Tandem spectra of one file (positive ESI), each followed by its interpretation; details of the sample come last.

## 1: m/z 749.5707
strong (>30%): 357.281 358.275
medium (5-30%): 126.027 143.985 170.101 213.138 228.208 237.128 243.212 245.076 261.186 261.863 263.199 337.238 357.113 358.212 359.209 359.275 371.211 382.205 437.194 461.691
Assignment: Formula candidates: C40H83N2O6P2+ (87% of fragment height). Observed at 6.0 min.

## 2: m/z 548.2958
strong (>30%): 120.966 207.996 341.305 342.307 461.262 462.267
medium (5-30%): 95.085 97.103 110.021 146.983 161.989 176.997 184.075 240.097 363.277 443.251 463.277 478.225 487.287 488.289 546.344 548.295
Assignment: A weak lead: LPS 18:0, C24H48NO9P, [M+Na]+. Observed at 7.4 min.

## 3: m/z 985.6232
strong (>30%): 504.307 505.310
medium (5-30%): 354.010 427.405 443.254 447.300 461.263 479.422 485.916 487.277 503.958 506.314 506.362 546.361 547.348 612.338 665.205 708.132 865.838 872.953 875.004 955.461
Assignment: Tentative composition C46H96N2NaO14P2+. This scan alone may not settle the call. Estimated probability 0.77. Observed at 7.4 min.

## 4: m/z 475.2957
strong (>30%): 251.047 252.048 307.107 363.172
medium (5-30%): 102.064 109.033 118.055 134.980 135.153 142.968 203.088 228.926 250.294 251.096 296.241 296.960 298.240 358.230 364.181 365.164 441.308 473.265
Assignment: Tentative composition C28H44O4P+. Observed at 8.7 min.

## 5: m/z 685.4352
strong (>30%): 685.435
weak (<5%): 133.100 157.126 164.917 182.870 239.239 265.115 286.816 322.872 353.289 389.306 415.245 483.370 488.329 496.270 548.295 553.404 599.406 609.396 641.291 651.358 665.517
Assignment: Tentative composition C42H63NaO4P+. Another ion of the same compound would help confirm this. Observed at 9.7 min.

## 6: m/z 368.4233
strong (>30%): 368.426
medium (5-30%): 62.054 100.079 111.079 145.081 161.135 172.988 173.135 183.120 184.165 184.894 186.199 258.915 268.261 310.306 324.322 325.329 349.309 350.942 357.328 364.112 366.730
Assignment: Tentative composition C25H54N+. This scan alone may not settle the call. Some main peaks are unassigned, so the spectrum may be mixed. Observed at 9.8 min.

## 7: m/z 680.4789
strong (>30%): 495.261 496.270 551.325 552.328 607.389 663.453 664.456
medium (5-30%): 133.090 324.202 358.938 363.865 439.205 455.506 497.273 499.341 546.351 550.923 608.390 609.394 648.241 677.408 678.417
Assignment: Tentative composition C42H67NO4P+. Observed at 9.8 min.

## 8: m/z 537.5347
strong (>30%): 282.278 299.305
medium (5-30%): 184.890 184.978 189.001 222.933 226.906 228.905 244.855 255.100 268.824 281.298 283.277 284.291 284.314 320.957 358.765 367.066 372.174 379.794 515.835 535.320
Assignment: Tentative composition C34H69N2O2+. Observed at 10.7 min.

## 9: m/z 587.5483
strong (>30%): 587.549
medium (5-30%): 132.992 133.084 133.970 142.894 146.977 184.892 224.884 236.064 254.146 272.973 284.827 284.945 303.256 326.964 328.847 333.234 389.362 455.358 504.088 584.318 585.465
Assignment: Tentative composition C36H72N2NaO2+. Another ion of the same compound would help confirm this. Observed at 10.8 min.

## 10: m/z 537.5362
strong (>30%): 282.278 [C18H36NO+]
medium (5-30%): 198.858 281.296 [C18H37N2+] 283.284 299.306 [C18H39N2O+] 300.302 310.307 415.802 537.536 [C34H69N2O2+ (precursor)]
weak (<5%): 75.874 102.092 [C5H12NO+] 143.099 143.970 159.035 221.128 228.863 277.819 319.868 371.189 426.799 491.264 496.246
Assignment: Tentative composition C34H69N2O2+. Estimated probability 0.58. Observed at 10.8 min.
Ranked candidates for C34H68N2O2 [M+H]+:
- N-[2-(hexadecanoylamino)ethyl]hexadecanamide, CCCCCCCCCCCCCCCC(=O)NCCNC(=O)CCCCCCCCCCCCCCC (0.32)
- none of these (0.68)

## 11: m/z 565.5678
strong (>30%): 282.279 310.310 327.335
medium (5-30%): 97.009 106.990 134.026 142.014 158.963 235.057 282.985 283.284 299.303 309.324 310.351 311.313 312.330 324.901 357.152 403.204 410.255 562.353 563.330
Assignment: Tentative composition C36H73N2O2+. Observed at 10.9 min.

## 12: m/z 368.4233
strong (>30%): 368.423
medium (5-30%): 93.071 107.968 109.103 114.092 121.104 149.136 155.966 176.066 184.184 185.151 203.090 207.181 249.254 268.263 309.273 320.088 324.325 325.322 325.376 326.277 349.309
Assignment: Tentative composition C25H54N+. This scan alone may not settle the call. Observed at 11.9 min.

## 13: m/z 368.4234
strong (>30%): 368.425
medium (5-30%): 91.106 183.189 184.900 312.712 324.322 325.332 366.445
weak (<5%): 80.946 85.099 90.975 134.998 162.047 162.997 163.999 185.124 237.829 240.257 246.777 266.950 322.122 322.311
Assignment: Tentative composition C25H54N+. This scan alone may not settle the call. Observed at 13.0 min.

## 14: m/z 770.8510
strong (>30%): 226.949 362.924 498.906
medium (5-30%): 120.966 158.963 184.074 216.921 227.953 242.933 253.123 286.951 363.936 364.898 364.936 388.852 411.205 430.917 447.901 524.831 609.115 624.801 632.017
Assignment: Probably not a sample metabolite as such: salt cluster ion, C11H7O18F6Na10+. This scan alone may not settle the call. Estimated probability 0.88. Observed at 13.2 min.

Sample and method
Source: Mus musculus
Instrument: maXis
Study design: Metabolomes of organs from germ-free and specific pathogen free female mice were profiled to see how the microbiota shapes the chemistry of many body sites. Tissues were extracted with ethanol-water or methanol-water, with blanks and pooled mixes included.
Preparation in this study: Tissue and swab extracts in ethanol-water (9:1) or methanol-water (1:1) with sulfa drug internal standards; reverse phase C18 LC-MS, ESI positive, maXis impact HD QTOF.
Sex: female
Extract: ethanol-water (9:1)
Method: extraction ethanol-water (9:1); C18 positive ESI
Health: healthy
Genotype: specific pathogen free
Study: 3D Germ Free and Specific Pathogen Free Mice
